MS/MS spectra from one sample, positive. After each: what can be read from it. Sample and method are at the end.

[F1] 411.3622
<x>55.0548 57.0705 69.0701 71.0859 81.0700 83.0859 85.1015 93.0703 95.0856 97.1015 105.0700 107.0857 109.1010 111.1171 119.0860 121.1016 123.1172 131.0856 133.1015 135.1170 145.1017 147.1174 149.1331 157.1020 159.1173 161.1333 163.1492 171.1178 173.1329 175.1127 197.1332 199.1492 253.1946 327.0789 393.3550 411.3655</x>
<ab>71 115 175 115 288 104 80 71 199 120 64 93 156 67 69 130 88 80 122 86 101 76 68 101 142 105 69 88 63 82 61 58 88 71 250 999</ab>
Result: Low-mass fragments fit 173.1329 C13H17+, 159.1173 C12H15+, 149.1331 C11H17+, 147.1174 C11H15+, 145.1017 C11H13+, 135.1170 C10H15+, 133.1015 C10H13+, 131.0856 C10H11+, 123.1172 C9H15+, 121.1016 C9H13+, 119.0860 C9H11+, 111.1171 C8H15+, 109.1010 C8H13+, 107.0857 C8H11+, 105.0700 C8H9+, 97.1015 C7H13+, 95.0856 C7H11+, 93.0703 C7H9+, 85.1015 C6H13+, 83.0859 C6H11+, 81.0700 C6H9+, 71.0859 C5H11+, 69.0701 C5H9+, 57.0705 C4H9+, 55.0548 C4H7+. No confident formula. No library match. RT 381 s.

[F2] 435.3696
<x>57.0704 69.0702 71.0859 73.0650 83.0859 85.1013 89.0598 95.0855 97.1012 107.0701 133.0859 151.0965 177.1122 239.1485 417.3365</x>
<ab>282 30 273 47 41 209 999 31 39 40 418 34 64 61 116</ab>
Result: Tentatively CCCCCCCCCCCCCCOCCOCCOCCOCCOCCO or a related isomer (C24H50O6, [M+H]+). RT 387 s.
Structure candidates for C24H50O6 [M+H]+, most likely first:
CCCCCCCCCCCCCCOCCOCCOCCOCCOCCO: 0.54
other: 0.46
Peak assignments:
m/z 57.0704 C4H9+
m/z 71.0859 C5H11+
m/z 73.0650 C4H9O+
m/z 83.0859 C6H11+
m/z 85.1013 C6H13+
m/z 239.1485 C10H23O6+

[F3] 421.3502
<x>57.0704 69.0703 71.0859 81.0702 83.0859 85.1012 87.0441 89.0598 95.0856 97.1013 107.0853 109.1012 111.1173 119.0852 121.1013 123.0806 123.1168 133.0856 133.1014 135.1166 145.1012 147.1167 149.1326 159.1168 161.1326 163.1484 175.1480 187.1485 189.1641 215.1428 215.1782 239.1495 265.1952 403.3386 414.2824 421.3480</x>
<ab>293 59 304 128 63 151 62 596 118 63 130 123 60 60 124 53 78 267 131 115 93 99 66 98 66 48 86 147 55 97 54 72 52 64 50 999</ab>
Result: Low-mass fragments fit 163.1484 C12H19+, 161.1326 C12H17+, 159.1168 C12H15+, 149.1326 C11H17+, 147.1167 C11H15+, 145.1012 C11H13+, 135.1166 C10H15+, 133.1014 C10H13+, 133.0856 C6H13O3+, 123.1168 C9H15+, 123.0806 C8H11O+, 121.1013 C9H13+, 119.0852 C9H11+, 111.1173 C8H15+, 109.1012 C8H13+, 107.0853 C8H11+, 97.1013 C7H13+, 95.0856 C7H11+, 89.0598 C4H9O2+, 87.0441 C4H7O2+, 85.1012 C6H13+, 83.0859 C6H11+, 81.0702 C6H9+, 71.0859 C5H11+, 69.0703 C5H9+, 57.0704 C4H9+. Commonly read as 133.0856 (polyethylene glycol unit), 89.0598 (polyethylene glycol unit), though other structures fit. No confident formula. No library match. RT 386 s.

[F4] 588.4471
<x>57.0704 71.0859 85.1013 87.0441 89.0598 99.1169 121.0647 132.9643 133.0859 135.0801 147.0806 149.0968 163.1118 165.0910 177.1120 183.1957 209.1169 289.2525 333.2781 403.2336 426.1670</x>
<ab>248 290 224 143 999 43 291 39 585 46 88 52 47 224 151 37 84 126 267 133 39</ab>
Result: Tentatively CCCCCCCCCCCCc1ccc(OCCOCCOCCOCCOCCOCCOCCO)cc1 or a related isomer (C32H58O8, [M+NH4]+). RT 382 s.
Structure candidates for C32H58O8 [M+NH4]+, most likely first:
CCCCCCCCCCCCc1ccc(OCCOCCOCCOCCOCCOCCOCCO)cc1: 0.09
CCCCCCCCCCC(C)c1ccc(OCCOCCOCCOCCOCCOCCOCCO)cc1 (in silico): 0.03
other: 0.88
Peak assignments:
m/z 57.0704 C4H9+
m/z 71.0859 C5H11+
m/z 85.1013 C6H13+
m/z 87.0441 C4H7O2+
m/z 99.1169 C7H15+
m/z 121.0647 C8H9O+
m/z 135.0801 C9H11O+
m/z 147.0806 C10H11O+
m/z 149.0968 C10H13O+
m/z 163.1118 C11H15O+
m/z 165.0910 C10H13O2+
m/z 209.1169 C12H17O3+
m/z 289.2525 C20H33O+
m/z 403.2336 C20H35O8+

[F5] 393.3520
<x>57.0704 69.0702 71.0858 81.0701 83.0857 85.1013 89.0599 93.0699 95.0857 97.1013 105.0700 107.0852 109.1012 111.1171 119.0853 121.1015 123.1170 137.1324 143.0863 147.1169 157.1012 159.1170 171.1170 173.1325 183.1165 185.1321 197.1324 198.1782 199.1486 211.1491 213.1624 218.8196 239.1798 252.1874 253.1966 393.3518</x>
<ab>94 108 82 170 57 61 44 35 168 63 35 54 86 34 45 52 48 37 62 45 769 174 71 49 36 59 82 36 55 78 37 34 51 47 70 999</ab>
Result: Ion formula probably C29H45+. Another ion of the same compound would help confirm this. RT 383 s.
Peak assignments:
m/z 57.0704 C4H9+
m/z 69.0702 C5H9+
m/z 71.0858 C5H11+
m/z 81.0701 C6H9+
m/z 83.0857 C6H11+
m/z 85.1013 C6H13+
m/z 93.0699 C7H9+
m/z 95.0857 C7H11+
m/z 97.1013 C7H13+
m/z 105.0700 C8H9+
m/z 107.0852 C8H11+
m/z 109.1012 C8H13+
m/z 111.1171 C8H15+
m/z 119.0853 C9H11+
m/z 121.1015 C9H13+
m/z 123.1170 C9H15+
m/z 137.1324 C10H17+
m/z 143.0863 C11H11+
m/z 147.1169 C11H15+
m/z 157.1012 C12H13+
m/z 159.1170 C12H15+
m/z 171.1170 C13H15+
m/z 173.1325 C13H17+
m/z 183.1165 C14H15+
m/z 185.1321 C14H17+
m/z 197.1324 C15H17+
m/z 199.1486 C15H19+
m/z 211.1491 C16H19+
m/z 239.1798 C18H23+
m/z 393.3518 precursor

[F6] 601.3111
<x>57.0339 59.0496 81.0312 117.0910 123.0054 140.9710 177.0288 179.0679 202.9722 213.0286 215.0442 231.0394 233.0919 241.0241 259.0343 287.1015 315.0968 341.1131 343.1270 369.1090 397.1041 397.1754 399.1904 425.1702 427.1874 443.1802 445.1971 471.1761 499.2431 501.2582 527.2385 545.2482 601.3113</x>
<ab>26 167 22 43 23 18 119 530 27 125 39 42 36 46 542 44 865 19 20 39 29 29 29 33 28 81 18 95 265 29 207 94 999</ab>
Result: C28H51NaO10P+; most likely C28H51O10P as [M+Na]+. No structure assigned. RT 388 s.
Peak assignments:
m/z 59.0496 C3H7O+
m/z 117.0910 C6H13O2+
m/z 177.0288 C4H11NaO4P+
m/z 179.0679 C8H12NaO3+
m/z 213.0286 C7H11NaO4P+
m/z 215.0442 C7H13NaO4P+
m/z 231.0394 C7H13NaO5P+
m/z 233.0919 C8H19NaO4P+
m/z 241.0241 C8H11NaO5P+
m/z 259.0343 C8H13NaO6P+
m/z 287.1015 C11H21NaO5P+
m/z 315.0968 C12H21NaO6P+
m/z 443.1802 C19H33NaO8P+
m/z 471.1761 C20H33NaO9P+
m/z 499.2431 C23H41NaO8P+
m/z 527.2385 C24H41NaO9P+ (C4H10O lost)
m/z 545.2482 C24H43NaO10P+ (C4H8 lost)
m/z 601.3113 precursor

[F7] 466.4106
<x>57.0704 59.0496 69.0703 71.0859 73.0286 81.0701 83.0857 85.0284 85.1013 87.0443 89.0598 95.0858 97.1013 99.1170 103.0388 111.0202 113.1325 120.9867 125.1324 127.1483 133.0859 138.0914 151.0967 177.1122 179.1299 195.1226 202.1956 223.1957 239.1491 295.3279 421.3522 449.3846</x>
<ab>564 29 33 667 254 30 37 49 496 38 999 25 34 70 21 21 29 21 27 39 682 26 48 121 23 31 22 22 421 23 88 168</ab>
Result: Tentatively CCCCCCCCCCCCCCCOCCOCCOCCOCCOCCO or a related isomer (C25H52O6, [M+NH4]+). RT 377 s.
Structure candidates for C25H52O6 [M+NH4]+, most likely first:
CCCCCCCCCCCCCCCOCCOCCOCCOCCOCCO: 0.56
other: 0.44
Peak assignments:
m/z 57.0704 C4H9+
m/z 71.0859 C5H11+
m/z 73.0286 C3H5O2+
m/z 85.0284 C4H5O2+
m/z 85.1013 C6H13+
m/z 99.1170 C7H15+
m/z 151.0967 C6H15O4+
m/z 239.1491 C10H23O6+
m/z 421.3522 C23H49O6+ (C2H7N lost)
m/z 449.3846 C25H53O6+ (NH3 lost)

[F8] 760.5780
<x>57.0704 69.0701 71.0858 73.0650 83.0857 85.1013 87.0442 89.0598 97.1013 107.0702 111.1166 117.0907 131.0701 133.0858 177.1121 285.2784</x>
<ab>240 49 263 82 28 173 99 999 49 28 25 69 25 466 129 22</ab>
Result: Tentatively CCCCCCCCCCCCCCOCCOCCOCCOCCOCCOCCOCCOCCOCCOCCOCCOCCO or a related isomer (C38H78O13, [M+NH4]+). RT 380 s.
Structure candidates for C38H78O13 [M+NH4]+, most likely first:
CCCCCCCCCCCCCCOCCOCCOCCOCCOCCOCCOCCOCCOCCOCCOCCOCCO: 0.53
other: 0.47
Peak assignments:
m/z 57.0704 C4H9+
m/z 69.0701 C5H9+
m/z 71.0858 C5H11+
m/z 73.0650 C4H9O+
m/z 85.1013 C6H13+
m/z 87.0442 C4H7O2+
m/z 89.0598 C4H9O2+
m/z 97.1013 C7H13+
m/z 117.0907 C6H13O2+
m/z 133.0858 C6H13O3+
m/z 177.1121 C8H17O4+

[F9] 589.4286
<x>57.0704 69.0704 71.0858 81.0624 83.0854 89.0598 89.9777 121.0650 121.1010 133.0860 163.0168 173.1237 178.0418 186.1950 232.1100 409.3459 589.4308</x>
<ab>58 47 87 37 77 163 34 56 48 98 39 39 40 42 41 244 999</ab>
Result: C30H62NaO9+; most likely C30H62O9 as [M+Na]+. No structure assigned. Another ion of the same compound would help confirm this. RT 376 s.
Peak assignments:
m/z 57.0704 C4H9+
m/z 69.0704 C5H9+
m/z 71.0858 C5H11+
m/z 83.0854 C6H11+
m/z 89.0598 C4H9O2+
m/z 121.0650 C8H9O+
m/z 121.1010 C9H13+
m/z 133.0860 C6H13O3+
m/z 589.4308 precursor

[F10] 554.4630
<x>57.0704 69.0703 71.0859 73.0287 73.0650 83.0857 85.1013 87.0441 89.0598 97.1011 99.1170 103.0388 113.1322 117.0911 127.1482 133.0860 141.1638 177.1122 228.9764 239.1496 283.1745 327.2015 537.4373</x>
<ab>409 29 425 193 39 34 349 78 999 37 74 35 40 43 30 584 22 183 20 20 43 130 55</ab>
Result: Tentatively CCCCCCCCCCCCCCCOCCOCCOCCOCCOCCOCCOCCO or a related isomer (C29H60O8, [M+NH4]+). RT 378 s.
Structure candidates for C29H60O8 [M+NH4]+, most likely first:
CCCCCCCCCCCCCCCOCCOCCOCCOCCOCCOCCOCCO: 0.65
other: 0.35
Peak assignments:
m/z 57.0704 C4H9+
m/z 71.0859 C5H11+
m/z 73.0287 C3H5O2+
m/z 85.1013 C6H13+
m/z 87.0441 C4H7O2+
m/z 99.1170 C7H15+
m/z 117.0911 C6H13O2+
m/z 283.1745 C12H27O7+
m/z 327.2015 C14H31O8+
m/z 537.4373 C29H61O8+ (NH3 lost)

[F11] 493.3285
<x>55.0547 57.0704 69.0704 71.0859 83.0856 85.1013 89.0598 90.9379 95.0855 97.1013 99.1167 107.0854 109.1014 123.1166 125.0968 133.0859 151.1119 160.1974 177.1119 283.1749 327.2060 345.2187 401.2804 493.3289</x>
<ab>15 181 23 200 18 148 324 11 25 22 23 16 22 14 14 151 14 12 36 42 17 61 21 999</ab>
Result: Formula candidates: C25H50O7P+ (97% of fragment height). Top candidate: [M+H]+ of C25H49O7P. Assuming C25H50O7P+: main product ions: 401.2804 C22H42O4P+, 345.2187 C18H34O4P+, 151.1119 C10H15O+, 125.0968 C8H13O+, 123.1166 C9H15+, 109.1014 C8H13+, 107.0854 C8H11+, 99.1167 C7H15+, 97.1013 C7H13+, 95.0855 C7H11+, 85.1013 C6H13+, 83.0856 C6H11+, 71.0859 C5H11+, 69.0704 C5H9+, 57.0704 C4H9+, 55.0547 C4H7+. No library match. RT 376 s.

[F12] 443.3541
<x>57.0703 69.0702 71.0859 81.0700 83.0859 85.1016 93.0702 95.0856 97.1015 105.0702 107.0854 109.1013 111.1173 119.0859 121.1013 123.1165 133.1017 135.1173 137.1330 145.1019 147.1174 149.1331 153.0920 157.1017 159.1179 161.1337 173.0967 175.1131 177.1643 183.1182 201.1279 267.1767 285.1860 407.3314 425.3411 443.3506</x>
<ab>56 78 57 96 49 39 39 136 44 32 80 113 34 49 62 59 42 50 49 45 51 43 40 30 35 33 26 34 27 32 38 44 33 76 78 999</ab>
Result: C29H47O3+; most likely C29H46O3 as [M+H]+. No structure assigned. RT 376 s.
Peak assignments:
m/z 57.0703 C4H9+
m/z 69.0702 C5H9+
m/z 71.0859 C5H11+
m/z 81.0700 C6H9+
m/z 83.0859 C6H11+
m/z 85.1016 C6H13+
m/z 93.0702 C7H9+
m/z 95.0856 C7H11+
m/z 97.1015 C7H13+
m/z 105.0702 C8H9+
m/z 107.0854 C8H11+
m/z 109.1013 C8H13+
m/z 111.1173 C8H15+
m/z 119.0859 C9H11+
m/z 121.1013 C9H13+
m/z 123.1165 C9H15+
m/z 133.1017 C10H13+
m/z 135.1173 C10H15+
m/z 137.1330 C10H17+
m/z 145.1019 C11H13+
m/z 147.1174 C11H15+
m/z 149.1331 C11H17+
m/z 153.0920 C9H13O2+
m/z 157.1017 C12H13+
m/z 173.0967 C12H13O+
m/z 177.1643 C13H21+
m/z 201.1279 C14H17O+
m/z 285.1860 C19H25O2+
m/z 407.3314 C29H43O+ (2 H2O lost)
m/z 425.3411 C29H45O2+ (H2O lost)
m/z 443.3506 precursor

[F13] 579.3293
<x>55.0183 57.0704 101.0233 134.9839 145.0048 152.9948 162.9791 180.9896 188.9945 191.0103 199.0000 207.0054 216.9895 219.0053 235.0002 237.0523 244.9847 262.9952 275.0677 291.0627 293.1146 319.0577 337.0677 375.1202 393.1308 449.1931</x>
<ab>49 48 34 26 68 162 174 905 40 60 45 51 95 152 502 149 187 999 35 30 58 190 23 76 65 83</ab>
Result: Ion formula probably C28H52O10P+. RT 389 s.
Peak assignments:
m/z 55.0183 C3H3O+
m/z 57.0704 C4H9+
m/z 145.0048 C5H6O3P+
m/z 152.9948 C3H6O5P+
m/z 162.9791 C4H4O5P+
m/z 180.9896 C4H6O6P+
m/z 191.0103 C6H8O5P+
m/z 199.0000 C4H8O7P+
m/z 207.0054 C6H8O6P+
m/z 216.9895 C7H6O6P+
m/z 219.0053 C7H8O6P+
m/z 235.0002 C7H8O7P+
m/z 237.0523 C8H14O6P+
m/z 244.9847 C8H6O7P+
m/z 262.9952 C8H8O8P+
m/z 293.1146 C12H22O6P+
m/z 393.1308 C16H26O9P+
m/z 449.1931 C20H34O9P+

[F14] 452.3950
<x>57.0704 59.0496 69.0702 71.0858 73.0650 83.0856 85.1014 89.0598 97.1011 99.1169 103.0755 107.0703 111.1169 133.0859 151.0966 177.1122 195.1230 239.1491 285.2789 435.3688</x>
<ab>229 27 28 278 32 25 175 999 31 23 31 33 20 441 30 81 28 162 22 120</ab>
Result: Tentatively CCCCCCCCCCCCCCOCCOCCOCCOCCOCCO or a related isomer (C24H50O6, [M+NH4]+). Class: Organooxygen compounds. RT 387 s.
Structure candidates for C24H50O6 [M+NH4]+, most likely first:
CCCCCCCCCCCCCCOCCOCCOCCOCCOCCO: 0.55
other: 0.45
Peak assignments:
m/z 57.0704 C4H9+
m/z 71.0858 C5H11+
m/z 85.1014 C6H13+
m/z 239.1491 C10H23O6+
m/z 435.3688 C24H51O6+ (NH3 lost)

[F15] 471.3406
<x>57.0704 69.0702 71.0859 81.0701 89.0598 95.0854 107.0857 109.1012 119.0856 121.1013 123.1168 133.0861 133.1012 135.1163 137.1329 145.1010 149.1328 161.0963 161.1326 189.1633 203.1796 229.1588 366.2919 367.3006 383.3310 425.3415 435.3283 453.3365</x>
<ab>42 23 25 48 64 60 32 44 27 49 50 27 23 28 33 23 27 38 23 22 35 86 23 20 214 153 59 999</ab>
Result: Low-mass fragments fit 123.1168 C9H15+, 95.0854 C7H11+, 89.0598 C4H9O2+. No confident formula. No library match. RT 375 s.

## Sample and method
Organism or sample type: Homo sapiens
Acquired on: Q Exactive
Preparation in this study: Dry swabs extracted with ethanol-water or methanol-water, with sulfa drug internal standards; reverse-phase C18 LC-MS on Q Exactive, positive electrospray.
Sample: material: skin swab; treatment: bacteriophage therapy with antibiotics; extract: ethanol-water (1:1); method: C18 reverse phase, positive ESI, Q Exactive; time: day 7; clinical group: Staphylococcus aureus device infection
Dataset: Bacteriophage
MassIVE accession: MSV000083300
